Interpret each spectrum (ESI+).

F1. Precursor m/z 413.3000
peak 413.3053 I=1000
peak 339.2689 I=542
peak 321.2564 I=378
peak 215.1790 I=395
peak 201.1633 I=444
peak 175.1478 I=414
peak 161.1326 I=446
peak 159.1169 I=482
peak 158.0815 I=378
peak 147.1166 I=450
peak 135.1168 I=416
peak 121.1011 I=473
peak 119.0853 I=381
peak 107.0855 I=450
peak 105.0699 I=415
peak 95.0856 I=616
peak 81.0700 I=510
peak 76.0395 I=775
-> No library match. Formula: undetermined. By mass alone: 161.1326 C12H17+, 159.1169 C12H15+, 158.0815 C7H12NO3+, 147.1166 C11H15+, 135.1168 C10H15+, 121.1011 C9H13+, 119.0853 C9H11+, 107.0855 C8H11+, 105.0699 C8H9+, 95.0856 C7H11+, 81.0700 C6H9+, 76.0395 C2H6NO2+. RT 5.0 min.

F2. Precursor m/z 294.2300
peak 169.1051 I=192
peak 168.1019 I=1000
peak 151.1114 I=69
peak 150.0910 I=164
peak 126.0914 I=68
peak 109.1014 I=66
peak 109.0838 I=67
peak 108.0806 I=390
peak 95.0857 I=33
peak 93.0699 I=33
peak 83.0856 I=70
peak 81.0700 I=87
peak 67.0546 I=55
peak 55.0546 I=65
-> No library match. Formula: undetermined. By mass alone: 83.0856 C6H11+, 81.0700 C6H9+, 67.0546 C5H7+, 55.0546 C4H7+. RT 5.1 min.

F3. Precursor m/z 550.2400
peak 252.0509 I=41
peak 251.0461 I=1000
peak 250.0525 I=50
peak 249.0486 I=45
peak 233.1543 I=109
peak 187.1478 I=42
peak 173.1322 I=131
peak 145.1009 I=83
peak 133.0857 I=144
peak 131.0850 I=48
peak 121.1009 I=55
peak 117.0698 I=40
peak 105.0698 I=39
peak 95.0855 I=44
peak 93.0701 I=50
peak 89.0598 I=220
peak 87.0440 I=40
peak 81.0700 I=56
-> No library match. Tentative formulas, best first: C24H41NO11P+ (score 0.46, explains 96%); C29H37NNaO8+ (score 0.14, explains 100%). By mass alone: 173.1322 C13H17+, 145.1009 C11H13+, 121.1009 C9H13+, 89.0598 C4H9O2+, 81.0700 C6H9+. Commonly read as 89.0598 (polyethylene glycol unit), though other structures fit. RT 5.2 min.

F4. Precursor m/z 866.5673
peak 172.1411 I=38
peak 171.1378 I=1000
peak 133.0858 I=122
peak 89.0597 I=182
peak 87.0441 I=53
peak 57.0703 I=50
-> [M+NH4]+ of C40H80O18, probably CCCCCCCC(=O)OCCOCCOCCOCCOCCOCCOCCOCCOCCOCCOCCOCCOCCOCCOCCOCCO. Class: Fatty Acyls. Confidence 0.73. RT 5.4 min.
Assigned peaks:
171.1378 C10H19O2+ (piece *CCOC(=O)CCCCCCC)
89.0597 C4H9O2+ (piece *CCOCCO)
87.0441 C4H7O2+
57.0703 C4H9+ (piece *CCCC)
Candidates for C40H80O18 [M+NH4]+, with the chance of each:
73% CCCCCCCC(=O)OCCOCCOCCOCCOCCOCCOCCOCCOCCOCCOCCOCCOCCOCCOCCOCCO
27% other

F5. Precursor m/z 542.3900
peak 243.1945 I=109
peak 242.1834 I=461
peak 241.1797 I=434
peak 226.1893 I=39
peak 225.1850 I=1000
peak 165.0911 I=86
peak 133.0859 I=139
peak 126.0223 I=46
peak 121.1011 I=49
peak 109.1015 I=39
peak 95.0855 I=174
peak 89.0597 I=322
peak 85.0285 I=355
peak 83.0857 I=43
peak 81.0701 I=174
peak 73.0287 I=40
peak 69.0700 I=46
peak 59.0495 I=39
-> Ion C26H56NO10+, likely [M+NH4]+ of C26H52O10; structure open. Confidence 0.80. RT 5.0 min.
Assigned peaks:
243.1945 C14H27O3+
241.1797 C14H25O3+
225.1850 C14H25O2+
165.0911 C10H13O2+
121.1011 C9H13+
95.0855 C7H11+
89.0597 C4H9O2+
85.0285 C4H5O2+
83.0857 C6H11+
81.0701 C6H9+
69.0700 C5H9+

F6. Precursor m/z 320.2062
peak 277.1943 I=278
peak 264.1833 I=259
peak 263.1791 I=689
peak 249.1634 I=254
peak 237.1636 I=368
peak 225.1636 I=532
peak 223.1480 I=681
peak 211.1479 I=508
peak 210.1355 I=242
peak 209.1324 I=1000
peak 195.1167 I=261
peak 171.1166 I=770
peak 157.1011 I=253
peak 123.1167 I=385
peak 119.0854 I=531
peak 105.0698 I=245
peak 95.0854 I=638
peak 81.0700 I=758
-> Best ion formula, uncertain: C15H30NO6+. This ion alone may not settle the call. RT 5.4 min.

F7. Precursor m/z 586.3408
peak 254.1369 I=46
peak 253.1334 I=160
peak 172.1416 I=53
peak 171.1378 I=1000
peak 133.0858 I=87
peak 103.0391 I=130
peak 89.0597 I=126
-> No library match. Tentative formulas, best first: C30H52NO8S+ (score 0.09, explains 88%). By mass alone: 171.1378 C10H19O2+, 103.0391 C4H7O3+, 89.0597 C4H9O2+. RT 5.4 min.

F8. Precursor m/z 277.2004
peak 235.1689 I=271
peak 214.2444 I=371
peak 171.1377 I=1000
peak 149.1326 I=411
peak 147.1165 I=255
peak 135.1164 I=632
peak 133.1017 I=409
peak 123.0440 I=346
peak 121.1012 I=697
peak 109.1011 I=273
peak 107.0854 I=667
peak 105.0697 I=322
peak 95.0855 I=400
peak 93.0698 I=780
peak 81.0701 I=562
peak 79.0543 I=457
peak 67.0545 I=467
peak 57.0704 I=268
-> Ion C14H29O5+, likely [M+H]+ of C14H28O5; structure open. Confidence 0.82. RT 5.1 min.
Assigned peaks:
171.1377 C10H19O2+
149.1326 C11H17+
147.1165 C11H15+
135.1164 C10H15+
123.0440 C7H7O2+
121.1012 C9H13+
109.1011 C8H13+
107.0854 C8H11+
105.0697 C8H9+
95.0855 C7H11+
93.0698 C7H9+
81.0701 C6H9+
79.0543 C6H7+
67.0545 C5H7+
57.0704 C4H9+

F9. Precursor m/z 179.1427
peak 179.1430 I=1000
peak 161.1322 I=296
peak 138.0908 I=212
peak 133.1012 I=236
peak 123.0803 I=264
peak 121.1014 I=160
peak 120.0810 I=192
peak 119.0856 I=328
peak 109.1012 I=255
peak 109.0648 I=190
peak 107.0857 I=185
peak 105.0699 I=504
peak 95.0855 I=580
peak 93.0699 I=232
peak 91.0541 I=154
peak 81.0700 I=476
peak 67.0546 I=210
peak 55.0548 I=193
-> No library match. Formula: undetermined. Precursor loses H2O to 161.1322, C4H8 to 123.0803. By mass alone: 161.1322 C12H17+, 123.0803 C8H11O+, 121.1014 C9H13+, 120.0810 C8H10N+, 119.0856 C9H11+, 109.1012 C8H13+, 109.0648 C7H9O+, 107.0857 C8H11+, 105.0699 C8H9+, 95.0855 C7H11+, 93.0699 C7H9+, 91.0541 C7H7+, 81.0700 C6H9+, 67.0546 C5H7+. Commonly read as 120.0810 (phenylalanine immonium), 91.0541 (benzyl or tropylium), though other structures fit. RT 5.5 min.

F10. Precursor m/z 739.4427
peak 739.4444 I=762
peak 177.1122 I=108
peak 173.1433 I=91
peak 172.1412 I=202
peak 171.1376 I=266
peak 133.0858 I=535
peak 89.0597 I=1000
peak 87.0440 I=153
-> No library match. Tentative formulas, best first: C43H63O10+ (score 0.09, explains 73%). By mass alone: 171.1376 C10H19O2+, 89.0597 C4H9O2+, 87.0440 C4H7O2+. Commonly read as 89.0597 (polyethylene glycol unit), though other structures fit. RT 5.3 min.

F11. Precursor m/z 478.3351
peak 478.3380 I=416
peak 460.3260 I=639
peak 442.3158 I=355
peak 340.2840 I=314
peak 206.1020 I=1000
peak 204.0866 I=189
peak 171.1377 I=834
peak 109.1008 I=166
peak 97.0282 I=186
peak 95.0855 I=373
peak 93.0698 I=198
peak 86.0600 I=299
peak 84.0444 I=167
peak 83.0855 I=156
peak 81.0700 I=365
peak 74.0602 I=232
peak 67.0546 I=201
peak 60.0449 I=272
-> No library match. Tentative formulas, best first: C24H48NO8+ (score 0.88, explains 100%). Assuming C24H48NO8+: assigned ions: 460.3260 C24H46NO7+, 442.3158 C24H44NO6+, 340.2840 C20H38NO3+, 206.1020 C8H16NO5+, 204.0866 C8H14NO5+, 171.1377 C10H19O2+, 109.1008 C8H13+, 97.0282 C5H5O2+, 95.0855 C7H11+, 93.0698 C7H9+, 86.0600 C4H8NO+, 84.0444 C4H6NO+, 83.0855 C6H11+, 81.0700 C6H9+, 74.0602 C3H8NO+, 67.0546 C5H7+, 60.0449 C2H6NO+. Precursor loses H2O to 460.3260. RT 5.3 min.

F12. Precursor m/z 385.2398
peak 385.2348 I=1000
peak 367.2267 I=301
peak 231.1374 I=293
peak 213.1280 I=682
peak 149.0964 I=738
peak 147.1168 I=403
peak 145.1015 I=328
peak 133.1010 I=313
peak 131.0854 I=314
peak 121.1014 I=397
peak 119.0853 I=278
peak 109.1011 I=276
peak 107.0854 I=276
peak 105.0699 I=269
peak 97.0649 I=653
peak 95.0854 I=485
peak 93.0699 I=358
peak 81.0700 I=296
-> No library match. Tentative formulas, best first: C21H37O4S+ (score 0.48, explains 84%); C22H30FN4O+ (score 0.19, explains 91%). By mass alone: 149.0964 C10H13O+, 147.1168 C11H15+, 145.1015 C11H13+, 131.0854 C10H11+, 121.1014 C9H13+, 119.0853 C9H11+, 109.1011 C8H13+, 107.0854 C8H11+, 105.0699 C8H9+, 97.0649 C6H9O+, 95.0854 C7H11+, 93.0699 C7H9+, 81.0700 C6H9+. RT 5.0 min.

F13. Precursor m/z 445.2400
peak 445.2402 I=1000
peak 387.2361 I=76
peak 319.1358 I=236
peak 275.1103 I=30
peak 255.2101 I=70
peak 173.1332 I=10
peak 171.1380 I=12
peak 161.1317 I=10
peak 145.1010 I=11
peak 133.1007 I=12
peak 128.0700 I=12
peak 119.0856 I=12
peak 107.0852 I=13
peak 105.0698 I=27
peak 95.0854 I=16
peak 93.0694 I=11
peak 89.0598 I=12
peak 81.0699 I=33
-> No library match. Tentative formulas, best first: C26H37O4S+ (score 0.43, explains 86%); C20H38NaO9+ (score 0.23, explains 86%). By mass alone: 119.0856 C9H11+, 107.0852 C8H11+, 105.0698 C8H9+, 95.0854 C7H11+, 89.0598 C4H9O2+, 81.0699 C6H9+. RT 5.3 min.

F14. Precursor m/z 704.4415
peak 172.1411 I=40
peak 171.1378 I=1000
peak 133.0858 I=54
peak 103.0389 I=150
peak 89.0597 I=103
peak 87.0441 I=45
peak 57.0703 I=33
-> [M+NH4]+ of C32H62O15; best candidate, uncertain: CCCCCCCC(=O)OCCOCCOCCOCCOCCOCCOCCOCCOCCOCCOCCOCC(=O)O. Class: Carboxylic acids and derivatives. Confidence 0.54. RT 5.4 min.
Assigned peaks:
171.1378 C10H19O2+
103.0389 C4H7O3+
89.0597 C4H9O2+
87.0441 C4H7O2+
Candidates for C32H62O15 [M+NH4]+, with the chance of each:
54% CCCCCCCC(=O)OCCOCCOCCOCCOCCOCCOCCOCCOCCOCCOCCOCC(=O)O
3% CCCCCCCC(=O)OCCOC(=O)COCCOCCOCCOCCOCCOCCOCCOCCOCCOCCO (in silico)
43% other

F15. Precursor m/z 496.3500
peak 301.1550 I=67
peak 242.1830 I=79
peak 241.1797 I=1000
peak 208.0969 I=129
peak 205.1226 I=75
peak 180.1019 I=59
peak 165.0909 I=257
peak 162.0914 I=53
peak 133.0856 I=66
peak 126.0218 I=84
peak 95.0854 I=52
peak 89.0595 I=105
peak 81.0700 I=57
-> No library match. Formula: undetermined. By mass alone: 165.0909 C10H13O2+, 95.0854 C7H11+, 89.0595 C4H9O2+, 81.0700 C6H9+. RT 5.0 min.

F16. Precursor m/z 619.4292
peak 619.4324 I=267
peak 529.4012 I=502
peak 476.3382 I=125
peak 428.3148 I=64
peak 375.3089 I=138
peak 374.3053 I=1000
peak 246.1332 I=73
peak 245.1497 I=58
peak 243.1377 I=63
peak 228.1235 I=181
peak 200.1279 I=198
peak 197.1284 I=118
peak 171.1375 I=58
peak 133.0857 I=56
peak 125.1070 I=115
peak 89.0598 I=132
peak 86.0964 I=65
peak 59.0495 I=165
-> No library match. Formula: undetermined. By mass alone: 171.1375 C10H19O2+, 125.1070 C7H13N2+, 89.0598 C4H9O2+, 86.0964 C5H12N+, 59.0495 C3H7O+. RT 5.3 min.

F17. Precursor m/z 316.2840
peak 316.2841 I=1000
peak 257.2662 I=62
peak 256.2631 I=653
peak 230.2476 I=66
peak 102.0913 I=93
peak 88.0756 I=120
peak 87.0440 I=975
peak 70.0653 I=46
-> [M+H]+ of C18H37NO3; a weak lead is 2-[dodecyl(2-hydroxyethyl)amino]ethyl acetate, CCCCCCCCCCCCN(CCO)CCOC(C)=O or something close to it. Confidence 0.59. RT 5.4 min.
Assigned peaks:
316.2841 precursor
256.2631 C16H34NO+
230.2476 C14H32NO+
102.0913 C5H12NO+
88.0756 C4H10NO+
87.0440 C4H7O2+
70.0653 C4H8N+
Candidates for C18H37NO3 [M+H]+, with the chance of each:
59% 2-[dodecyl(2-hydroxyethyl)amino]ethyl acetate, CCCCCCCCCCCCN(CCO)CCOC(C)=O
41% other

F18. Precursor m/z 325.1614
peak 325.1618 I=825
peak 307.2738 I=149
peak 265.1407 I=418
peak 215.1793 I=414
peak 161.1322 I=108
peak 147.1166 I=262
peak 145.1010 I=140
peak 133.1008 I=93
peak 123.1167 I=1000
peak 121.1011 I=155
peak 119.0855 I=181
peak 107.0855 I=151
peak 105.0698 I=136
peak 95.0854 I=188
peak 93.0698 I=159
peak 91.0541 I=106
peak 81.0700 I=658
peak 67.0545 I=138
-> Ion C15H26NaO6+, likely [M+Na]+ of C15H26O6; structure open. Confidence 0.79. RT 5.4 min.
Assigned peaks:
325.1618 precursor
265.1407 C13H22NaO4+
161.1322 C12H17+
147.1166 C11H15+
145.1010 C11H13+
123.1167 C9H15+
121.1011 C9H13+
119.0855 C9H11+
107.0855 C8H11+
105.0698 C8H9+
95.0854 C7H11+
93.0698 C7H9+
91.0541 C7H7+
81.0700 C6H9+
67.0545 C5H7+

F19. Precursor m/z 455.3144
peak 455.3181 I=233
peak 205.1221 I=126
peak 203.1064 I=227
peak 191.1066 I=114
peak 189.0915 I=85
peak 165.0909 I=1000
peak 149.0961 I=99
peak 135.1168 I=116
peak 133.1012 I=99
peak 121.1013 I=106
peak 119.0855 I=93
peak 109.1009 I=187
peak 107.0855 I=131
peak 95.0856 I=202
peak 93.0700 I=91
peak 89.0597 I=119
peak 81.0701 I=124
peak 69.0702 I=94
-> [M+H]+ of C29H42O4; a weak lead is 13'-carboxy-alpha-tocotrienol, CC(=CCCC(C)=CCCC1(C)CCc2c(C)c(O)c(C)c(C)c2O1)CCC=C(C)C(=O)O or something close to it. Class: Prenol lipids. Confidence 0.51. RT 5.1 min.
Assigned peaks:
455.3181 precursor
205.1221 C13H17O2+
203.1064 C13H15O2+
191.1066 C12H15O2+
189.0915 C12H13O2+
165.0909 C10H13O2+
149.0961 C10H13O+
135.1168 C10H15+
121.1013 C9H13+
119.0855 C9H11+
109.1009 C8H13+
107.0855 C8H11+
95.0856 C7H11+
93.0700 C7H9+
81.0701 C6H9+
69.0702 C5H9+
Candidates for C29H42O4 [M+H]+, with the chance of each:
36% 13'-carboxy-alpha-tocotrienol, CC(=CCCC(C)=CCCC1(C)CCc2c(C)c(O)c(C)c(C)c2O1)CCC=C(C)C(=O)O
7% CC(=CCCC1(C)CCc2cc(O)c(C)c(C)c2O1)CCC=C(C)CC(C)C=C(C)C(=O)O
57% other

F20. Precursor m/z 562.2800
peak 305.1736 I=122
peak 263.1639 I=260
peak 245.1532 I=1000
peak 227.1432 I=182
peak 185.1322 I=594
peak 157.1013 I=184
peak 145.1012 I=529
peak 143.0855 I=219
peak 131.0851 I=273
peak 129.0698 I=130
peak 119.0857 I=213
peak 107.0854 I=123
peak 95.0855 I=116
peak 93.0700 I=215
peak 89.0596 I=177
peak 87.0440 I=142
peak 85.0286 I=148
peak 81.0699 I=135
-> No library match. Tentative formulas, best first: C33H40NO7+ (score 0.42, explains 100%). By mass alone: 157.1013 C12H13+, 145.1012 C11H13+, 143.0855 C11H11+, 131.0851 C10H11+, 129.0698 C10H9+, 119.0857 C9H11+, 107.0854 C8H11+, 95.0855 C7H11+, 93.0700 C7H9+, 89.0596 C4H9O2+, 87.0440 C4H7O2+, 85.0286 C4H5O2+, 81.0699 C6H9+. Commonly read as 89.0596 (polyethylene glycol unit), though other structures fit. RT 5.5 min.

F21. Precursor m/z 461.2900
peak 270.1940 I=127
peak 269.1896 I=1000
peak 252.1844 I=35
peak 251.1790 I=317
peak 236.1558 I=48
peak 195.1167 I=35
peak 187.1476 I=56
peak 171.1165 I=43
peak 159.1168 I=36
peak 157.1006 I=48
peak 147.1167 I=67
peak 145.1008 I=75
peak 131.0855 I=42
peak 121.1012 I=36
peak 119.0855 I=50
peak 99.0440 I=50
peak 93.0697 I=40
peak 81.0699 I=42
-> Ion C27H41O6+, likely [M+H]+ of C27H40O6; structure open. Class: Steroids and steroid derivatives. Confidence 0.88. RT 5.1 min.
Assigned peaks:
269.1896 C19H25O+
251.1790 C19H23+
187.1476 C14H19+
171.1165 C13H15+
157.1006 C12H13+
147.1167 C11H15+
145.1008 C11H13+
131.0855 C10H11+
119.0855 C9H11+
99.0440 C5H7O2+
81.0699 C6H9+

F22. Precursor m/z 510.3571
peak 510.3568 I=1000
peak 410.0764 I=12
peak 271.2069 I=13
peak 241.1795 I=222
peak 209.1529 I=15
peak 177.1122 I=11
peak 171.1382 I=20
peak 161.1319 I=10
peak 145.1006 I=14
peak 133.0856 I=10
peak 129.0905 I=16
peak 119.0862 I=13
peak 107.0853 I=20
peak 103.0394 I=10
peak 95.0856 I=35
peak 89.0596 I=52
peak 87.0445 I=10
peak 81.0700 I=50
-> Best ion formula, uncertain: C32H48NO4+. Confidence 0.79. RT 5.2 min.
Assigned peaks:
510.3568 precursor
241.1795 C14H25O3+
209.1529 C13H21O2+
171.1382 C10H19O2+
161.1319 C12H17+
145.1006 C11H13+
129.0905 C7H13O2+
119.0862 C9H11+
107.0853 C8H11+
103.0394 C4H7O3+
95.0856 C7H11+
87.0445 C4H7O2+
81.0700 C6H9+

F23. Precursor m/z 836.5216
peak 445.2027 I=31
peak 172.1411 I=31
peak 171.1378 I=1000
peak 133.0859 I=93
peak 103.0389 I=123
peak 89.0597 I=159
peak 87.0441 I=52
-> Ion C38H78NO18+, likely [M+NH4]+ of C38H74O18; structure open. Class: Carboxylic acids and derivatives. Confidence 0.87. RT 5.4 min.
Assigned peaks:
171.1378 C10H19O2+
103.0389 C4H7O3+
89.0597 C4H9O2+
87.0441 C4H7O2+
Candidates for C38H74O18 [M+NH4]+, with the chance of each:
9% CCCCCCCC(=O)OCCOCCOCCOCCOCCOCCOCCOCCOCCOCCOCCOCCOCCOCCOCC(=O)O (in silico)
4% CC(C)(C)OC(=O)COCCOCCOCCOCCOCCOCCOCCOCCOCCOCCOCCOCCOCCOCC(=O)OC(C)(C)C
3% CCCCC(CC)C(=O)OCCOCCOCCOCCOCCOCCOCCOCCOCCOCCOCCOCCOCCOCCOCC(=O)O (in silico)
84% other

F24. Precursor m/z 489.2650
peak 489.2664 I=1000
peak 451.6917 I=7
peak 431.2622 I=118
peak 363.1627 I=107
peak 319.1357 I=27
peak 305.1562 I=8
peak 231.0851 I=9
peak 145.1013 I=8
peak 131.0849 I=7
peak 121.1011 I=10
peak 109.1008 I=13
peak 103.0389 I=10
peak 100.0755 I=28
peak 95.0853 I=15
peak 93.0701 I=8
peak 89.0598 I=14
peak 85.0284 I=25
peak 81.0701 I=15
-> [M+Na]+ of C22H42O10; a weak lead is CCCCCCCC(=O)OCCOCCOCCOCCOCCOCCOCC(=O)O or something close to it. Class: Carboxylic acids and derivatives. Confidence 0.50. RT 5.3 min.
Assigned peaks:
489.2664 precursor
363.1627 C14H28NaO9+
319.1357 C12H24NaO8+
305.1562 C12H26NaO7+
145.1013 C11H13+
131.0849 C10H11+
121.1011 C9H13+
109.1008 C8H13+
103.0389 C4H7O3+
95.0853 C7H11+
93.0701 C7H9+
89.0598 C4H9O2+
85.0284 C4H5O2+
81.0701 C6H9+
Candidates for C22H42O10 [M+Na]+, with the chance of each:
43% CCCCCCCC(=O)OCCOCCOCCOCCOCCOCCOCC(=O)O
28% CCCCC(CC)C(=O)OCCOCCOCCOCCOCCOCCOCC(=O)O
29% other

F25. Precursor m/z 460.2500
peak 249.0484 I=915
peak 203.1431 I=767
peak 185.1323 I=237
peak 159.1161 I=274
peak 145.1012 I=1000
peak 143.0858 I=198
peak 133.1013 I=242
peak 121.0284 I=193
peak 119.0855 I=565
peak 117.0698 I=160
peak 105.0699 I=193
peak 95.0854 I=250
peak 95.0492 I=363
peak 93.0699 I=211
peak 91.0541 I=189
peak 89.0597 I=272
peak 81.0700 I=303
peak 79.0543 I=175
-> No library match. Tentative formulas, best first: C20H39NNaO9+ (score 0.13, explains 95%). By mass alone: 145.1012 C11H13+, 143.0858 C11H11+, 119.0855 C9H11+, 117.0698 C9H9+, 105.0699 C8H9+, 95.0854 C7H11+, 95.0492 C6H7O+, 93.0699 C7H9+, 91.0541 C7H7+, 89.0597 C4H9O2+, 81.0700 C6H9+, 79.0543 C6H7+. Commonly read as 91.0541 (benzyl or tropylium), 89.0597 (polyethylene glycol unit), though other structures fit. RT 5.1 min.

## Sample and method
Source: Homo sapiens
MS platform: Q Exactive
Preparation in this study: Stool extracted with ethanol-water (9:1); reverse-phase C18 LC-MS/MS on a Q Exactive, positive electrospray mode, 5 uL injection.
Run details: treatment: baseline (normal sleep); extract: ethanol-water (9:1); method: C18 reverse phase, positive mode, Q Exactive; material: stool; time: visit 1
Study: ONR Primary - Stool
